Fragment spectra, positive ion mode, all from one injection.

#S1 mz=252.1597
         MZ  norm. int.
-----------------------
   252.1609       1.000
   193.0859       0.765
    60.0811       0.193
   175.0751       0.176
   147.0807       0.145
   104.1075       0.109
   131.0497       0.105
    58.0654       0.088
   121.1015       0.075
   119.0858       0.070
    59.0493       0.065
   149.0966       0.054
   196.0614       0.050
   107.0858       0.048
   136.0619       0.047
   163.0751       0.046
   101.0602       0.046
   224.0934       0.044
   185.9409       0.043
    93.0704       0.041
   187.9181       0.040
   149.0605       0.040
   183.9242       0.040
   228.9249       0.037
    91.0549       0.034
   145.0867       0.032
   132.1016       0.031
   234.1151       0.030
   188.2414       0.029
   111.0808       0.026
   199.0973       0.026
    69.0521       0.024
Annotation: Ion C14H22NO3+, likely [M]+ of C14H22NO3; structure open. RT 1.2 min.
Peaks: m/z 252.1609 C14H22NO3+ (precursor); m/z 193.0859 C11H13O3+ (loss of C3H9N); m/z 175.0751 C11H11O2+ (loss of C3H11NO); m/z 163.0751 C10H11O2+ (loss of C4H11NO); m/z 149.0966 C10H13O+; m/z 149.0605 C9H9O2+; m/z 147.0807 C10H11O+; m/z 145.0867 C7H13O3+; m/z 132.1016 C6H14NO2+; m/z 131.0497 C9H7O+; m/z 121.1015 C9H13+; m/z 119.0858 C9H11+; m/z 107.0858 C8H11+; m/z 104.1075 C5H14NO+; m/z 101.0602 C5H9O2+; m/z 93.0704 C7H9+; m/z 91.0549 C7H7+; m/z 60.0811 C3H10N+; m/z 59.0493 C3H7O+; m/z 58.0654 C3H8N+

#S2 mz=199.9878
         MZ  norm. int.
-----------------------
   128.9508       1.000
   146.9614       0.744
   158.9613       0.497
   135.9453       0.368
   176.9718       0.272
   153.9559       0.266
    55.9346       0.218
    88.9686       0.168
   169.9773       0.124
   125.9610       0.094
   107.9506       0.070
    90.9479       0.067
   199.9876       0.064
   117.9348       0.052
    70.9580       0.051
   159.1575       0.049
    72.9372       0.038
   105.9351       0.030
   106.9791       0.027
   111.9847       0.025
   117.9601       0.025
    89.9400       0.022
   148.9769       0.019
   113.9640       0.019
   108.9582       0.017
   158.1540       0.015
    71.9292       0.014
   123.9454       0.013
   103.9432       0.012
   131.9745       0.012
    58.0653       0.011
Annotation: Reads as inorganic or metal-containing ion. RT 5.7 min.

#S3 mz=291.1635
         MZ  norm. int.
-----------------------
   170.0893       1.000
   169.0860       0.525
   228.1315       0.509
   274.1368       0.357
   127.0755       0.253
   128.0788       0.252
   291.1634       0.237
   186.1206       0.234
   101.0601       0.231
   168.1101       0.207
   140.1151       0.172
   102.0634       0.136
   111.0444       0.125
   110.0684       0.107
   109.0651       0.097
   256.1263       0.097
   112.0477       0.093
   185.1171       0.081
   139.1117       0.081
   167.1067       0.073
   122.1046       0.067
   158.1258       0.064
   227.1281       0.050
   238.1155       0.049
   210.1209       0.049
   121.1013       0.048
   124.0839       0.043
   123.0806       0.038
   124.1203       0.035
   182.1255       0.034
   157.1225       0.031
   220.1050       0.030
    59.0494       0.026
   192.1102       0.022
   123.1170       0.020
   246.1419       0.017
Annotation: The ion is C13H24NO6+. What was isolated is the M+1 isotope of that ion. RT 3.5 min.

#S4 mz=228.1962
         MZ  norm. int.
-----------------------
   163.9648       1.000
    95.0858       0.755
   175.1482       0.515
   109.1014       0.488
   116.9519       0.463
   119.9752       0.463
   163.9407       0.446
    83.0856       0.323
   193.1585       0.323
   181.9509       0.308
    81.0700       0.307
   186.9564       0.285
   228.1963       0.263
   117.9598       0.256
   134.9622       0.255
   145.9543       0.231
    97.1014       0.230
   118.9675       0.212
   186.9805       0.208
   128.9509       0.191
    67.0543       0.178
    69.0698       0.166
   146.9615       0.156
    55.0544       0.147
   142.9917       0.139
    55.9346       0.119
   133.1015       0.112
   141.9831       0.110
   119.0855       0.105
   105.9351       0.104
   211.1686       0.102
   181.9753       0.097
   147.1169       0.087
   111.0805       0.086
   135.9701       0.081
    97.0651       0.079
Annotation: The ion is C13H26NO2+. Much of the strong signal is not assigned to this ion. RT 5.9 min.

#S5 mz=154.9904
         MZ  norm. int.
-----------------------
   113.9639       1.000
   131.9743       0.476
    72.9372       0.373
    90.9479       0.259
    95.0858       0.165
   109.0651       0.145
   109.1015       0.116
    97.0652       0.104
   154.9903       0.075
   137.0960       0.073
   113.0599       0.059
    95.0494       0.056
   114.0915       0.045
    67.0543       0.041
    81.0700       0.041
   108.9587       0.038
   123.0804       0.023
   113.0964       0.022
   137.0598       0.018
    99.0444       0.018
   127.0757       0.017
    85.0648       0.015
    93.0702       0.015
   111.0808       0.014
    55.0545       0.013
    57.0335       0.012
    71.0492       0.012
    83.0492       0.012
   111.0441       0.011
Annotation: Reads as iron adduct ion (FeC4H7N2O+). RT 4.2 min.

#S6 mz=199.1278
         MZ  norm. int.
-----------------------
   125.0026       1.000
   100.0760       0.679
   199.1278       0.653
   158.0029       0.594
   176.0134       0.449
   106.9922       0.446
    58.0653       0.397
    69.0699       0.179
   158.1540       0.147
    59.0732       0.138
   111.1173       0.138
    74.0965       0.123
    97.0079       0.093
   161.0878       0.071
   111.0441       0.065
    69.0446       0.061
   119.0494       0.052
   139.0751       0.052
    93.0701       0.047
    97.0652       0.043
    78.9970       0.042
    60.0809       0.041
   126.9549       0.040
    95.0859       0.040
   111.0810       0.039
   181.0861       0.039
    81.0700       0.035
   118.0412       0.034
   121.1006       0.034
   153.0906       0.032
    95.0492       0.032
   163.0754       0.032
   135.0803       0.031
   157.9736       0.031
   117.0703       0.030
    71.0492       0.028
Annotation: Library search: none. No confident formula. Fragments with one fitting formula: 111.1173 C8H15+, 74.0965 C4H12N+, 69.0699 C5H9+, 69.0446 C3H5N2+, 58.0653 C3H8N+. RT 1.2 min.

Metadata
Study organism: Cyanobacteria
Mass spectrometer: Q Exactive
Preparation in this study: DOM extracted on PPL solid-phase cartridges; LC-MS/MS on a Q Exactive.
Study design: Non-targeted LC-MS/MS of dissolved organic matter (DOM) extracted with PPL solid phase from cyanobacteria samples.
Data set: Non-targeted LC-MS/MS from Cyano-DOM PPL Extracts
